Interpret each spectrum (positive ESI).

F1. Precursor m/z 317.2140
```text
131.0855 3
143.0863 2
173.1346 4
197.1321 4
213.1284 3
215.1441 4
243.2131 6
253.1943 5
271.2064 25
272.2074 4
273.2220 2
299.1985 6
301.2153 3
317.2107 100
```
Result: [M+H]+ of C20H28O3; a weak lead is 7-oxo-13-epi-pimara-8,15-dien-18-oic acid, C=CC1(C)CCC2=C(C1)C(=O)CC1C(C)(C(=O)O)CCCC21C or something close to it. Likely class: Prenol lipids. RT = 5.0 min.
Fragment ions: m/z 317.2107 precursor | m/z 299.1985 C20H27O2+ (H2O lost) | m/z 273.2220 C19H29O+ (CO2 lost) | m/z 271.2064 C19H27O+ (CH2O2 lost) | m/z 253.1943 C19H25+ (CH2O2 + H2O lost) | m/z 243.2131 C18H27+ (C2H2O3 lost) | m/z 215.1441 C15H19O+ | m/z 213.1284 C15H17O+ | m/z 197.1321 C15H17+ | m/z 143.0863 C11H11+ | m/z 131.0855 C10H11+
Structure candidates for C20H28O3 [M+H]+, most likely first: 7-oxo-13-epi-pimara-8,15-dien-18-oic acid, C=CC1(C)CCC2=C(C1)C(=O)CC1C(C)(C(=O)O)CCCC21C (0.36) | none of these (0.64)

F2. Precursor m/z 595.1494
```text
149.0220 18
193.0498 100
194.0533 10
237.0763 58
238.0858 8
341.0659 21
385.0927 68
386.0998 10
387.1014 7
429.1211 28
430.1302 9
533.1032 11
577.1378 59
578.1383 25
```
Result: Tentatively O=C(O)c1ccc(C(=O)OCCOC(=O)c2ccc(C(=O)OCCOC(=O)c3ccc(C(=O)OCCO)cc3)cc2)cc1 (C30H26O13, [M+H]+). RT = 5.1 min.
Fragment ions: m/z 577.1378 C30H25O12+ (H2O lost) | m/z 533.1032 C28H21O11+ (C2H6O2 lost) | m/z 429.1211 C22H21O9+ | m/z 387.1014 C27H15O3+ | m/z 341.0659 C18H13O7+ | m/z 237.0763 C12H13O5+ | m/z 193.0498 C10H9O4+ | m/z 149.0220 C8H5O3+
Structure candidates for C30H26O13 [M+H]+, most likely first: O=C(O)c1ccc(C(=O)OCCOC(=O)c2ccc(C(=O)OCCOC(=O)c3ccc(C(=O)OCCO)cc3)cc2)cc1 (0.59) | none of these (0.41)

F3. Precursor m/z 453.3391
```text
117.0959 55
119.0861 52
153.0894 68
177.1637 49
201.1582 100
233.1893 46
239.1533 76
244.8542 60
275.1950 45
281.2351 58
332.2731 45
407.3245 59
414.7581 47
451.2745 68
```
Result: Best ion formula, uncertain: C30H45O3+. A better scan would help confirm this. Some main peaks are unassigned, so the spectrum may be mixed. RT = 5.3 min

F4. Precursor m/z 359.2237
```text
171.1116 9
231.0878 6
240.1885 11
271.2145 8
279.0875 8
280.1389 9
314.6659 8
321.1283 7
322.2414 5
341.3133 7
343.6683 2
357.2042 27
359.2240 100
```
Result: Best ion formula, uncertain: C22H31O4+. A better scan would help confirm this. RT = 5.4 min

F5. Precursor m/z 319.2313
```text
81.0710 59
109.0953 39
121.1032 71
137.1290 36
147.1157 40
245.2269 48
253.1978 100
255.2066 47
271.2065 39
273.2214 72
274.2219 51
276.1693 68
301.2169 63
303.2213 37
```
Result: By mass alone: 81.0710 C6H9+. No confident formula. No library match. RT = 5.4 min

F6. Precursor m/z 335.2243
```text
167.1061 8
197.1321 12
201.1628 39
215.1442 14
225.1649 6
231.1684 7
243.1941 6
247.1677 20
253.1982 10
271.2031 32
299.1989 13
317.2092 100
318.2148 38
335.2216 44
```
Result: Ion C20H31O4+, likely [M+H]+ of C20H30O4; structure open. RT = 5.1 min.
Fragment ions: m/z 335.2216 precursor | m/z 317.2092 C20H29O3+ (H2O lost) | m/z 299.1989 C20H27O2+ (2 H2O lost) | m/z 271.2031 C19H27O+ (CH2O2 + H2O lost) | m/z 247.1677 C16H23O2+ (C4H8O2 lost) | m/z 243.1941 C14H27O3+ (C6H4O lost) | m/z 225.1649 C17H21+ | m/z 215.1442 C15H19O+ | m/z 201.1628 C15H21+ | m/z 167.1061 C10H15O2+

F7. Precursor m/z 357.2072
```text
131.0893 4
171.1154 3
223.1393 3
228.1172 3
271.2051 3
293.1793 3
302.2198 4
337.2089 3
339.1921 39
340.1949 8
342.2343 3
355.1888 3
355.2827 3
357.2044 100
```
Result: Ion C20H30NaO4+, likely [M+Na]+ of C20H30O4; structure open. A better scan would help confirm this. RT = 5.2 min.
Fragment ions: m/z 357.2044 precursor | m/z 339.1921 C20H28NaO3+ (H2O lost)

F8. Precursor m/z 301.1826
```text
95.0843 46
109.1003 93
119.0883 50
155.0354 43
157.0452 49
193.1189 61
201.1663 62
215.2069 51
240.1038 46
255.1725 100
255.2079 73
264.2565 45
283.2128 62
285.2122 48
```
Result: Best ion formula, uncertain: C19H25O3+. A better scan would help confirm this. RT = 5.1 min

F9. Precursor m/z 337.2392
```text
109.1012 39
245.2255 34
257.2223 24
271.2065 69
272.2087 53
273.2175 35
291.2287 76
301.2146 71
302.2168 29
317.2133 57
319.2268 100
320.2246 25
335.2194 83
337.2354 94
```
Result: The ion is C20H33O4+. RT = 5.4 min

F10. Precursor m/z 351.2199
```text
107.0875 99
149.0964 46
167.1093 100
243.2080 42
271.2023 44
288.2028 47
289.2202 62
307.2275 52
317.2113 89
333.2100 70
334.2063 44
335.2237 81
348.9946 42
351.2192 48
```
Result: The ion is C20H31O5+. A better scan would help confirm this. Some main peaks are unassigned, so the spectrum may be mixed. RT = 5.0 min

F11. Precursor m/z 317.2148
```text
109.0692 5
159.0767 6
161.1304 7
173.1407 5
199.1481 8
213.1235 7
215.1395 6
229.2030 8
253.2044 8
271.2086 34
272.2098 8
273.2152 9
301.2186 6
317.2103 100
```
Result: Best ion formula, uncertain: C20H29O3+. A better scan would help confirm this. RT = 5.2 min

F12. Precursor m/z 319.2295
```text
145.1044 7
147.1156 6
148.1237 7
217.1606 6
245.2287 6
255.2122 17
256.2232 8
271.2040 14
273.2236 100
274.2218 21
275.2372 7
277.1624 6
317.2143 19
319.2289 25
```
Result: The ion is C20H31O3+. A better scan would help confirm this. RT = 5.4 min.
Fragment ions: m/z 319.2289 precursor | m/z 275.2372 C19H31O+ (CO2 lost) | m/z 273.2236 C19H29O+ (CH2O2 lost) | m/z 271.2040 C19H27O+ (CH4O2 lost) | m/z 255.2122 C19H27+ (CH2O2 + H2O lost) | m/z 245.2287 C18H29+ (C2H2O3 lost) | m/z 217.1606 C15H21O+ | m/z 147.1156 C11H15+
Structure candidates for C20H30O3 [M+H]+, most likely first: Isosteviol, CC12CCC3C(CCC4C(C)(C(=O)O)CCCC34C)(CC1=O)C2 (0.22) | Steviol, C=C1CC23CCC4C(C)(C(=O)O)CCCC4(C)C2CCC1(O)C3 (0.04) | none of these (0.74)

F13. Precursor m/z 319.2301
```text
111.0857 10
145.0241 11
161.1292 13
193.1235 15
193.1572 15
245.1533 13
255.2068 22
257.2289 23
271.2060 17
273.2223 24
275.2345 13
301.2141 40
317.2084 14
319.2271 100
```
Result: The ion is C20H31O3+. A better scan would help confirm this. RT = 5.4 min

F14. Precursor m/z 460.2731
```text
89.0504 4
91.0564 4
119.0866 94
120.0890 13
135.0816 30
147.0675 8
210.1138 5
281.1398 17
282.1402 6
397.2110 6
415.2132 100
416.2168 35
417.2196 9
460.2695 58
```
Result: Best ion formula, uncertain: C26H38NO6+. RT = 5.2 min.
Fragment ions: m/z 460.2695 precursor | m/z 415.2132 C24H31O6+ (C2H7N lost) | m/z 281.1398 C15H21O5+ | m/z 210.1138 C11H16NO3+ | m/z 135.0816 C9H11O+ | m/z 119.0866 C9H11+

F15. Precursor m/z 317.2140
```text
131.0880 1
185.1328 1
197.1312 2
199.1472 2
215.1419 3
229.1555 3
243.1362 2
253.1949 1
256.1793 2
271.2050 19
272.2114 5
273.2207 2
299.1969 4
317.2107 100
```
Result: Best ion formula, uncertain: C20H29O3+. RT = 5.2 min.
Fragment ions: m/z 317.2107 precursor | m/z 299.1969 C20H27O2+ (H2O lost) | m/z 273.2207 C19H29O+ (CO2 lost) | m/z 271.2050 C19H27O+ (CH2O2 lost) | m/z 253.1949 C19H25+ (CH2O2 + H2O lost) | m/z 243.1362 C16H19O2+ (C4H10O lost) | m/z 215.1419 C15H19O+ | m/z 199.1472 C15H19+ | m/z 197.1312 C15H17+ | m/z 185.1328 C14H17+

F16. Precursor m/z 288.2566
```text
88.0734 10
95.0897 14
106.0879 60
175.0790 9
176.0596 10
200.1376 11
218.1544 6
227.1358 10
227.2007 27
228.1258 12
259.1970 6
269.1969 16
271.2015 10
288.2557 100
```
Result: The ion is C16H34NO3+. A better scan would help confirm this. RT = 5.3 min

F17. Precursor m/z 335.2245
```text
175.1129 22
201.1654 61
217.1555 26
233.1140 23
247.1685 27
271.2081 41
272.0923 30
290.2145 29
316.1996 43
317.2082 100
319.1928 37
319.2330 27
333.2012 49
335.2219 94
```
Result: The ion is C20H31O4+. A better scan would help confirm this. RT = 5.1 min

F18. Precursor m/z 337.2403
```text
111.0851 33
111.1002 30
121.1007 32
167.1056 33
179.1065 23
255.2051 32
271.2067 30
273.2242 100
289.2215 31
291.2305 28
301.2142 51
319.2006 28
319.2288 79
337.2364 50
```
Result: Best ion formula, uncertain: C20H33O4+. RT = 5.3 min

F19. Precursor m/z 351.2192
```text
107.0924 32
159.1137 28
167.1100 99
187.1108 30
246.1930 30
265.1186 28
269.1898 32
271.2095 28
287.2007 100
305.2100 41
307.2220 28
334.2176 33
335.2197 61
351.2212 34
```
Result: Best ion formula, uncertain: C20H31O5+. Some main peaks are unassigned, so the spectrum may be mixed. RT = 5.2 min

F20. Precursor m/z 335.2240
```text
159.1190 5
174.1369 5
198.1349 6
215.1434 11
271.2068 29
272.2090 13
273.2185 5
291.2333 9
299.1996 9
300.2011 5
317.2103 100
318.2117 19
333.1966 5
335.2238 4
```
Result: Ion C20H31O4+, likely [M+H]+ of C20H30O4; structure open. A better scan would help confirm this. RT = 5.0 min.
Fragment ions: m/z 335.2238 precursor | m/z 317.2103 C20H29O3+ (H2O lost) | m/z 299.1996 C20H27O2+ (2 H2O lost) | m/z 291.2333 C19H31O2+ (CO2 lost) | m/z 273.2185 C19H29O+ (CH2O3 lost) | m/z 271.2068 C19H27O+ (CH2O2 + H2O lost) | m/z 215.1434 C15H19O+
Structure candidates for C20H30O4 [M+H]+, most likely first: CC(C)C1(O)C=C2C(=O)CC3C(C)(C(=O)O)CCCC3(C)C2CC1 (0.15) | none of these (0.85)

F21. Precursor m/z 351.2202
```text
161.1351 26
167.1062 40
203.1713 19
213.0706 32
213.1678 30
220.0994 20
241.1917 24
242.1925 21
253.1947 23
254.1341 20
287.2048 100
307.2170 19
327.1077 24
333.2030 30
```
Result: The ion is C20H31O5+. A better scan would help confirm this. Some main peaks are unassigned, so the spectrum may be mixed. RT = 5.2 min

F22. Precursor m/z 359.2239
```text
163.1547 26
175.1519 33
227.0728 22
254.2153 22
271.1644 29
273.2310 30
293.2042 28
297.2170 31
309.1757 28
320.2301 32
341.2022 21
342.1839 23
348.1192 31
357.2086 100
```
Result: Best ion formula, uncertain: C22H31O4+. A better scan would help confirm this. RT = 5.4 min

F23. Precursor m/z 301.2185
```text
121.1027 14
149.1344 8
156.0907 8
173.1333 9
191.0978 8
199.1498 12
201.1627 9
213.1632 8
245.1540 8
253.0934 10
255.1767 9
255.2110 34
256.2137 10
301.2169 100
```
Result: Best ion formula, uncertain: C20H29O2+. RT = 5.3 min

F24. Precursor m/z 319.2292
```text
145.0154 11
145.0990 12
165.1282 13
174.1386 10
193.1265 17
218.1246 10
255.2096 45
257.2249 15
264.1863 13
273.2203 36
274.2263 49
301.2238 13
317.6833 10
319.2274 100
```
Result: Best ion formula, uncertain: C20H31O3+. RT = 5.4 min.
Fragment ions: m/z 319.2274 precursor | m/z 273.2203 C19H29O+ (CH2O2 lost) | m/z 257.2249 C19H29+ (CH2O3 lost) | m/z 255.2096 C19H27+ (CH2O2 + H2O lost) | m/z 165.1282 C11H17O+

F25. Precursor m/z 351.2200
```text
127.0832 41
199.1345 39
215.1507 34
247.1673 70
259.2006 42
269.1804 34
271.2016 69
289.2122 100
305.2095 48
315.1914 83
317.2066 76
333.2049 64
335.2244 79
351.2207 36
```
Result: Best ion formula, uncertain: C20H31O5+. A better scan would help confirm this. Some main peaks are unassigned, so the spectrum may be mixed. RT = 5.1 min

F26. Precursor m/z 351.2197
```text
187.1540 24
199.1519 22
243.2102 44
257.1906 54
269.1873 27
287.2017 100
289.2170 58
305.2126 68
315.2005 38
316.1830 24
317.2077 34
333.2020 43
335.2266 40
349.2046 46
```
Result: Best ion formula, uncertain: C20H31O5+. RT = 5.1 min

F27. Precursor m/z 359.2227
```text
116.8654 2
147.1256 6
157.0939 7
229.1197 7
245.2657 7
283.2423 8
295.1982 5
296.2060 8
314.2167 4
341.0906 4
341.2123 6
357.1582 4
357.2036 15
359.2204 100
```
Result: The ion is C20H32NaO4+. A better scan would help confirm this. RT = 5.4 min

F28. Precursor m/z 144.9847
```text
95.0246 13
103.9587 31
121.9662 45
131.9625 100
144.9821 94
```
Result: Reads as chromium adduct ion (CrC2H7NO3+). RT = 5.3 min

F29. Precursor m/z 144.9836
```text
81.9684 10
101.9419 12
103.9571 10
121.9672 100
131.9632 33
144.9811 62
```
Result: Reads as chromium adduct ion (CrC2H7NO3+). RT = 5.2 min

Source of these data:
Sample origin: Homo sapiens
Instrument: maXis
Preparation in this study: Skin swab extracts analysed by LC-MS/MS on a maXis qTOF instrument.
Run details: material: skin swab extract
Dataset: skin swabs
Keywords: skin swabs, lesions
MassIVE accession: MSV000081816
